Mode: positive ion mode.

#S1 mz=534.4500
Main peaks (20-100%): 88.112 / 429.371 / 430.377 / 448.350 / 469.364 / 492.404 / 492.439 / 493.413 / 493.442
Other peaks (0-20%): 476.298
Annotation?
Best ion formula, uncertain: C33H60NO4+. A better scan would help confirm this. Observed at 5.5 min.
Fragment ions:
  492.439: C31H58NO3+ (loss of C2H2O)
  492.404: C30H54NO4+ (loss of C3H6)
  429.371: C29H49O2+
  88.112: C5H14N+

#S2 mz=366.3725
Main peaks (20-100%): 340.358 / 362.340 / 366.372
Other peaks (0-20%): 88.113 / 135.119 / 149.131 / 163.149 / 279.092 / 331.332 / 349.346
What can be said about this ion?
A weak lead: FA 24:1 amide, C24H47NO, [M+H]+. Observed at 5.4 min.
Fragment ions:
  366.372: precursor
  349.346: C24H45O+ (loss of NH3)
  340.358: C22H46NO+ (loss of C2H2)
  163.149: C12H19+
  149.131: C11H17+
  88.113: C5H14N+

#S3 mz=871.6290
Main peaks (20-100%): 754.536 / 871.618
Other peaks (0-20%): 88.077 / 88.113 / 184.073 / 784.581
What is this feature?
Fragments with one fitting formula: 88.113 C5H14N+, 88.077 C4H10NO+. Observed at 5.7 min.

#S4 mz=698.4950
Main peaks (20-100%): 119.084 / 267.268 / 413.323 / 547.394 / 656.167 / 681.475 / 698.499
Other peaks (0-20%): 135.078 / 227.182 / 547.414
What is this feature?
Best ion formula, uncertain: C42H68NO7+. Observed at 5.8 min.
Fragment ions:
  698.499: precursor
  681.475: C42H65O7+ (loss of NH3)
  547.414: C37H55O3+
  547.394: C33H55O6+
  413.323: C24H45O5+
  267.268: C18H35O+
  119.084: C9H11+
Candidates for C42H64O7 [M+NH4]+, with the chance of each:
  CCCCCCCCCCCCCCCCCC(=O)OCC(O)C1OC(c2ccc(C)c(C)c2)OC2COC(c3ccc(C)c(C)c3)OC21 0.22
  something else 0.78

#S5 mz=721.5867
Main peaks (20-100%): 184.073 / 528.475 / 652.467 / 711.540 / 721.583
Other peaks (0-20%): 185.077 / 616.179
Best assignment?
Best ion formula, uncertain: C39H82N2O7P+. A better scan would help confirm this. Much of the strong signal is not assigned to this ion. Observed at 5.6 min.

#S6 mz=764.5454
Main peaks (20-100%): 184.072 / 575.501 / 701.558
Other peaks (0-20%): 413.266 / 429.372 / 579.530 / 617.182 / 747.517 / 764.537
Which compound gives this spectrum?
The ion is C40H79NO10P+. A better scan would help confirm this. Observed at 5.5 min.

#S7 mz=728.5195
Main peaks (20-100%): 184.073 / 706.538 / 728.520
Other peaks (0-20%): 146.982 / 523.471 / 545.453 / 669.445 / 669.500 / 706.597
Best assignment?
The ion is C38H76NNaO8P+. Another ion of the same compound would help confirm this. Observed at 6.1 min.

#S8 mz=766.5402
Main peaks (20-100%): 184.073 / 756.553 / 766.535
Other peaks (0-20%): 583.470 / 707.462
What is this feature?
Best ion formula, uncertain: C41H78NNaO8P+. Much of the strong signal is not assigned to this ion. Observed at 6.1 min.

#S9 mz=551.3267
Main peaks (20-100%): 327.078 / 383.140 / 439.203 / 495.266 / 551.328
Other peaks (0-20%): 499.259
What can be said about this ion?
[M+H]+ of C34H47O4P; best candidate, uncertain: bis(2,4-ditert-butylphenyl) phenyl phosphate, CC(C)(C)c1ccc(OP(=O)(Oc2ccccc2)Oc2ccc(C(C)(C)C)cc2C(C)(C)C)c(C(C)(C)C)c1. Likely class: Organic phosphoric acids and derivatives. Observed at 5.7 min.
Fragment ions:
  551.328: precursor
  495.266: C30H40O4P+ (loss of C4H8)
  439.203: C26H32O4P+
  383.140: C22H24O4P+
  327.078: C18H16O4P+
Candidates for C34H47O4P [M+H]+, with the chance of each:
  bis(2,4-ditert-butylphenyl) phenyl phosphate, CC(C)(C)c1ccc(OP(=O)(Oc2ccccc2)Oc2ccc(C(C)(C)C)cc2C(C)(C)C)c(C(C)(C)C)c1 0.55
  something else 0.45

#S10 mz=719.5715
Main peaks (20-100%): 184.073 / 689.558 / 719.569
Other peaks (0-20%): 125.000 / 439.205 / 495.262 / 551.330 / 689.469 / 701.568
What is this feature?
Likely formula C39H79N2O7P ([M+H]+, ion C39H80N2O7P+). Observed at 5.7 min.
Fragment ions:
  719.569: precursor
  689.558: C38H78N2O6P+ (loss of CH2O)
  184.073: C5H15NO4P+

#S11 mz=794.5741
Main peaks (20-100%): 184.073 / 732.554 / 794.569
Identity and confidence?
Best ion formula, uncertain: C45H81NO8P+. Observed at 6.2 min.

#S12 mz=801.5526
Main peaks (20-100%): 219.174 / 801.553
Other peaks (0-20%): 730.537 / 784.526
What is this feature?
[M+NH4]+ of C48H69N3O6; best candidate, uncertain: Irganox 3114, CC(C)(C)c1cc(Cn2c(=O)n(Cc3cc(C(C)(C)C)c(O)c(C(C)(C)C)c3)c(=O)n(Cc3cc(C(C)(C)C)c(O)c(C(C)(C)C)c3)c2=O)cc(C(C)(C)C)c1O. Likely class: Benzene and substituted derivatives. Observed at 5.6 min.
Fragment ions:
  801.553: precursor
  784.526: C48H70N3O6+ (loss of NH3)
  730.537: C47H72NO5+ (loss of CHN3O)
  219.174: C15H23O+
Candidates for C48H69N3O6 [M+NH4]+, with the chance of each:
  Irganox 3114, CC(C)(C)c1cc(Cn2c(=O)n(Cc3cc(C(C)(C)C)c(O)c(C(C)(C)C)c3)c(=O)n(Cc3cc(C(C)(C)C)c(O)c(C(C)(C)C)c3)c2=O)cc(C(C)(C)C)c1O 0.65
  something else 0.35

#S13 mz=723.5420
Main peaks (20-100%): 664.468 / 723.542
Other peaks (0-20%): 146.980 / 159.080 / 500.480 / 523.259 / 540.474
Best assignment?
A weak lead: SM 34:2;O2, C39H77N2O6P, [M+Na]+. Observed at 5.3 min.
Fragment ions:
  723.542: precursor
  664.468: C36H68NNaO6P+ (loss of C3H9N)

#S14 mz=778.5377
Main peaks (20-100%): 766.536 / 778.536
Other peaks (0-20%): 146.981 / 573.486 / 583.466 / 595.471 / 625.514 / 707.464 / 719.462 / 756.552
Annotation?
A weak lead: PC 34:3, C42H78NO8P, [M+Na]+. Observed at 6.1 min.
Fragment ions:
  778.536: precursor
  719.462: C39H69NaO8P+ (loss of C3H9N)
  707.464: C38H69NaO8P+ (loss of C4H9N)
  146.981: C2H5NaO4P+

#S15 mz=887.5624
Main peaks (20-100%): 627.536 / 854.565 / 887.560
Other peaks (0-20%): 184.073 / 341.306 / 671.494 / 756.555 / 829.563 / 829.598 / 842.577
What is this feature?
Likely formula C47H83O13P ([M+H]+, ion C47H84O13P+). Observed at 5.9 min.
Fragment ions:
  887.560: precursor
  627.536: C41H71O4+
  341.306: C21H41O3+

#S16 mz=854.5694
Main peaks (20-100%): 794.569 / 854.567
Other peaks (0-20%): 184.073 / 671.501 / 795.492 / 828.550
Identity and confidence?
Likely formula C48H82NO8P ([M+Na]+, ion C48H82NNaO8P+). Likely class: Glycerophospholipids. Observed at 6.2 min.
Fragment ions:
  854.567: precursor
  795.492: C45H73NaO8P+ (loss of C3H9N)

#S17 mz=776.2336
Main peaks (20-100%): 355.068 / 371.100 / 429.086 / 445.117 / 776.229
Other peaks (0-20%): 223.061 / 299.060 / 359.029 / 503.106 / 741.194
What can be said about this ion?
Likely siloxane background ion. Observed at 5.5 min.

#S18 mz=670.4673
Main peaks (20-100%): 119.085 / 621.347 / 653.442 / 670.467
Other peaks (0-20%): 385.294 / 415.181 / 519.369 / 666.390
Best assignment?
Likely formula C40H60O7 ([M+NH4]+, ion C40H64NO7+). A better scan would help confirm this. Observed at 5.4 min.
Fragment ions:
  670.467: precursor
  653.442: C40H61O7+ (loss of NH3)
  519.369: C31H51O6+
  119.085: C9H11+
Candidates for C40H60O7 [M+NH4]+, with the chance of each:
  CCCCCCCCCCCCCCCCCC(=O)OCC(O)C1OC(c2ccc(C)cc2)OC2COC(c3ccc(C)cc3)OC21 0.27
  something else 0.73

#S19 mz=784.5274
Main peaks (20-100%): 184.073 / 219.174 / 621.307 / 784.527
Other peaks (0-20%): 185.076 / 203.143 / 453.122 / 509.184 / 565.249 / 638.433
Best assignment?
[M+H]+ of C48H69N3O6; best candidate, uncertain: Irganox 3114, CC(C)(C)c1cc(Cn2c(=O)n(Cc3cc(C(C)(C)C)c(O)c(C(C)(C)C)c3)c(=O)n(Cc3cc(C(C)(C)C)c(O)c(C(C)(C)C)c3)c2=O)cc(C(C)(C)C)c1O. A better scan would help confirm this. Observed at 5.7 min.
Fragment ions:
  784.527: precursor
  219.174: C15H23O+
Candidates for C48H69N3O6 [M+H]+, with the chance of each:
  Irganox 3114, CC(C)(C)c1cc(Cn2c(=O)n(Cc3cc(C(C)(C)C)c(O)c(C(C)(C)C)c3)c(=O)n(Cc3cc(C(C)(C)C)c(O)c(C(C)(C)C)c3)c2=O)cc(C(C)(C)C)c1O 0.56
  something else 0.44

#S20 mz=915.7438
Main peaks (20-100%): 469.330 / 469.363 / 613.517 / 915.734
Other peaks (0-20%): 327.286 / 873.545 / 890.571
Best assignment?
Best ion formula, uncertain: C58H100NaO6+. A better scan would help confirm this. Observed at 5.6 min.
Fragment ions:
  915.734: precursor
  469.363: C29H50NaO3+

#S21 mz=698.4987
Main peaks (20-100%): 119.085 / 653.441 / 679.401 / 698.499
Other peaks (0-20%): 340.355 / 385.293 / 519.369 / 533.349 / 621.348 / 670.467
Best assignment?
Precursor loses C2H4 to 670.467, C2H7N to 653.441. Observed at 5.4 min.

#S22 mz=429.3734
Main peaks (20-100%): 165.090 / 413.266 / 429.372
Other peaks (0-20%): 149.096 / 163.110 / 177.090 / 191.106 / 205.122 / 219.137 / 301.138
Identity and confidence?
Likely formula C29H48O2 ([M+H]+, ion C29H49O2+). A better scan would help confirm this. Observed at 5.5 min.
Fragment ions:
  429.372: precursor
  219.137: C14H19O2+
  205.122: C13H17O2+
  191.106: C12H15O2+
  177.090: C11H13O2+
  165.090: C10H13O2+
  163.110: C11H15O+
  149.096: C10H13O+
Candidates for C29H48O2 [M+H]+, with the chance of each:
  Cc1c(C)c2c(c(C)c1O)CCC(C)(C=CCC(C)CCCC(C)CCCC(C)C)O2 0.15
  Cc1c(C)c2c(c(C)c1O)CCC(C)(CCCC(C)CCCC(C)CCC1CC1C)O2 0.04
  C=C(C)C(CCC(C)CCCC(C)C)CCC1(C)CCc2c(C)c(O)c(C)c(C)c2O1 0.04
  CCCCCCCCCCCCCC=CCC1(C)CCc2c(C)c(O)c(C)c(C)c2O1 0.03
  something else 0.74

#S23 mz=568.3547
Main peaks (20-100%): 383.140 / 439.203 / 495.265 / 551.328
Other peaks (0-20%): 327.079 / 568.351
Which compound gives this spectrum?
Likely formula C34H47O4P ([M+NH4]+, ion C34H51NO4P+). Observed at 5.7 min.
Fragment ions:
  568.351: precursor
  551.328: C34H48O4P+ (loss of NH3)
  495.265: C30H40O4P+ (loss of C4H11N)
  439.203: C26H32O4P+
  383.140: C22H24O4P+
  327.079: C18H16O4P+
Candidates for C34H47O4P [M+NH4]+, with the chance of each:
  bis(2,4-ditert-butylphenyl) phenyl phosphate, CC(C)(C)c1ccc(OP(=O)(Oc2ccccc2)Oc2ccc(C(C)(C)C)cc2C(C)(C)C)c(C(C)(C)C)c1 0.22
  CC(C)(C)c1ccc(OP(=O)(Oc2ccc(C(C)(C)C)cc2)Oc2ccc(C(C)(C)C)cc2C(C)(C)C)cc1 (in silico) 0.12
  something else 0.66

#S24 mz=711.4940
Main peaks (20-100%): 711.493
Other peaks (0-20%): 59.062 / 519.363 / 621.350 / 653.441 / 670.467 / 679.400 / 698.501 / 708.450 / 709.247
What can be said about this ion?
Best ion formula, uncertain: C42H67N2O7+. Another ion of the same compound would help confirm this. Observed at 5.4 min.

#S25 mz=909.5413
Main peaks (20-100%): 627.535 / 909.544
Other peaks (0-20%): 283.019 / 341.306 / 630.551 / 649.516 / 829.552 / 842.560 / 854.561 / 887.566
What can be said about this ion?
Probably PI 38:4, C47H83O13P, as [M+Na]+. Observed at 5.9 min.
Fragment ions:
  909.544: precursor
  341.306: C21H41O3+

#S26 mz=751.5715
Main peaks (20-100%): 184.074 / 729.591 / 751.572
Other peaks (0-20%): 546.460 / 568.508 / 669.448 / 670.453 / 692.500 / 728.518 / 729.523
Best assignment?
Best ion formula, uncertain: C41H81N2NaO6P+. Observed at 6.1 min.

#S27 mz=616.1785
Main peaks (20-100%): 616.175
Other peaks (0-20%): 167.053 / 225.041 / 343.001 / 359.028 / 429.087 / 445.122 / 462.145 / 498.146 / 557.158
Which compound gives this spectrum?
Likely siloxane background ion. Observed at 6.1 min.

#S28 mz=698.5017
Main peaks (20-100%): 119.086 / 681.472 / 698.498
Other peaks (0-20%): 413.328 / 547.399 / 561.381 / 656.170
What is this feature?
Best ion formula, uncertain: C42H68NO7+. Observed at 6.2 min.
Fragment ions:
  698.498: precursor
  681.472: C42H65O7+ (loss of NH3)
  547.399: C33H55O6+
  119.086: C9H11+
Candidates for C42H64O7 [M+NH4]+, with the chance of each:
  CCCCCCCCCCCCCCCCCC(=O)OCC(O)C1OC(c2ccc(C)c(C)c2)OC2COC(c3ccc(C)c(C)c3)OC21 0.14
  something else 0.86

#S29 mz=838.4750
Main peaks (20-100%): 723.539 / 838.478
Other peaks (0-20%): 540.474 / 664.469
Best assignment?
Best ion formula, uncertain: C48H69KN3O7+. Another ion of the same compound would help confirm this. Observed at 5.3 min.

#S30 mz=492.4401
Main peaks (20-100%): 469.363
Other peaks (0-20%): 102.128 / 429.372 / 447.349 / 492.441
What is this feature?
Best ion formula, uncertain: C31H58NO3+. A better scan would help confirm this. Much of the strong signal is not assigned to this ion. Observed at 5.5 min.

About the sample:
Sample origin: Mus musculus
Sample: material: plasma; time: 10 months; treatment: maternal Mediterranean diet plus BPA
Data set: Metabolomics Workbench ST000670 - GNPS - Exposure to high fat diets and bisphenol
Tags: Metabolomics Workbench, ST000670, MS analysis
